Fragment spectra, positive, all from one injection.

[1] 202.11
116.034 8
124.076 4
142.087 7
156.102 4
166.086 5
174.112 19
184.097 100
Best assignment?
Unassigned. Elutes at 2.5 min.

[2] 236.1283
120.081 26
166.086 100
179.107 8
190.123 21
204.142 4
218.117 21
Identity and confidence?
By mass alone: 166.086 C9H12NO2+, 120.081 C8H10N+. Possible markers: 120.081 (phenylalanine immonium). Elutes at 11.4 min.

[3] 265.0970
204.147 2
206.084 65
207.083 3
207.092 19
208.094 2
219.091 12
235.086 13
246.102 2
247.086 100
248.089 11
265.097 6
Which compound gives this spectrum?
No confident match or formula. Elutes at 8.6 min.

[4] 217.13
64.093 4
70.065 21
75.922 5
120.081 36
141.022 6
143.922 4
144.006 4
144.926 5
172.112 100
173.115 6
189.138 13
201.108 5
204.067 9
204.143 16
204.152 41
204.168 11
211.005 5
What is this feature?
By mass alone: 120.081 C8H10N+, 70.065 C4H8N+. Possible markers: 120.081 (phenylalanine immonium), 70.065 (proline immonium). Elutes at 8.4 min.

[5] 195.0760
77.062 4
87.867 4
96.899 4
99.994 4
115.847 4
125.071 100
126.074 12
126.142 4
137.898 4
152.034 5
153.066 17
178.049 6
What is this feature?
By mass alone: 153.066 C7H9N2O2+, 125.071 C6H9N2O+. Elutes at 1.2 min.

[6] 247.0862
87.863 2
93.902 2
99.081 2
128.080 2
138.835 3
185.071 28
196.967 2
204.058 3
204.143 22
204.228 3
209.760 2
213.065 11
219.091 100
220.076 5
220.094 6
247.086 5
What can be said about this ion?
Unassigned. Elutes at 8.6 min.

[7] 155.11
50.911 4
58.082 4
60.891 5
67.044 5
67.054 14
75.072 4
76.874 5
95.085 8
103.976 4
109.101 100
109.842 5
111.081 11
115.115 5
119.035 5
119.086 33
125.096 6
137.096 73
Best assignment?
Not annotated. Elutes at 9.4 min.

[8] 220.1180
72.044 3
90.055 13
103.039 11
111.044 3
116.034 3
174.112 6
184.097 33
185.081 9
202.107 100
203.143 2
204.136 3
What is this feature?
By mass alone: 174.112 C8H16NO3+, 103.039 C4H7O3+, 90.055 C3H8NO2+. Elutes at 2.4 min.

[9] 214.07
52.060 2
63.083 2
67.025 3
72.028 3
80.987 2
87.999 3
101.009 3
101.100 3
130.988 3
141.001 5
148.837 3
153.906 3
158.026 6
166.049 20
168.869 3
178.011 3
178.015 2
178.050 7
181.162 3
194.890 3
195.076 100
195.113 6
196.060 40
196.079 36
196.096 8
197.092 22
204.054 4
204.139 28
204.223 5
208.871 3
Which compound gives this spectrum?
By mass alone: 166.049 C8H8NO3+. Elutes at 1.2 min.

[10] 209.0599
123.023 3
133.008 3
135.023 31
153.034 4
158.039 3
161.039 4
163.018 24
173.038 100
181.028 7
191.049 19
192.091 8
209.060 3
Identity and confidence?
Likely calcium adduct ion: CaC11H14Na+. Estimated probability 0.61. Elutes at 1.5 min.

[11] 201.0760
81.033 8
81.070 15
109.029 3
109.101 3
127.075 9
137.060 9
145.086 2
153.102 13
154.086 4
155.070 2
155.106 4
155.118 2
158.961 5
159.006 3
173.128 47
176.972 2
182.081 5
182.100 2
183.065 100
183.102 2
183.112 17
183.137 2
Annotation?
By mass alone: 137.060 C8H9O2+, 127.075 C7H11O2+, 81.070 C6H9+, 81.033 C5H5O+. Elutes at 2.8 min.

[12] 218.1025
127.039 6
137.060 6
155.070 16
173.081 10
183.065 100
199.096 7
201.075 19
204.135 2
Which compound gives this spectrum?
By mass alone: 173.081 C8H13O4+, 155.070 C8H11O3+, 127.039 C6H7O3+. Elutes at 2.8 min.

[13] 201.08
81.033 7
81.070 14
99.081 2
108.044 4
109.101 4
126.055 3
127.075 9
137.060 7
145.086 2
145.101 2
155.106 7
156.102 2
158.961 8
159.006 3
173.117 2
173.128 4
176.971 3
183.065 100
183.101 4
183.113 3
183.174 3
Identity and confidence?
By mass alone: 155.106 C9H15O2+, 127.075 C7H11O2+, 81.070 C6H9+, 81.033 C5H5O+. Elutes at 3.6 min.

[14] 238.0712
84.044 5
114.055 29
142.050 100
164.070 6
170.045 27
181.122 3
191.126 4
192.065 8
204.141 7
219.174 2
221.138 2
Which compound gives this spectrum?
By mass alone: 170.045 C7H8NO4+, 142.050 C6H8NO3+, 114.055 C5H8NO2+. Elutes at 3.9 min.

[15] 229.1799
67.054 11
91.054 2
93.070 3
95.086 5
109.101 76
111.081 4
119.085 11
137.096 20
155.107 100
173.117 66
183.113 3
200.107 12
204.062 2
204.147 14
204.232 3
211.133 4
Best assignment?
By mass alone: 173.117 C9H17O3+, 155.107 C9H15O2+, 109.101 C8H13+, 67.054 C5H7+. Elutes at 9.5 min.

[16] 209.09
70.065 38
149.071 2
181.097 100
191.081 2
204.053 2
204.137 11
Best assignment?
By mass alone: 70.065 C4H8N+. Possible markers: 70.065 (proline immonium). Elutes at 2.4 min.

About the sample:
Source given for the study: Bacteria
Acquired on: LTQ Orbitrap
Preparation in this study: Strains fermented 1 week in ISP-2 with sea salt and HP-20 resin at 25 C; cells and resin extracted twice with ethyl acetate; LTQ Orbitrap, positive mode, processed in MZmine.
Method: LTQ Orbitrap positive mode
Strain: isolate KP011
Material: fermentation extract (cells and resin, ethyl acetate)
Medium: ISP-2 broth with sea salt
Project: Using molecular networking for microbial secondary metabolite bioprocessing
Tags: Actinomycetes, Bacillus
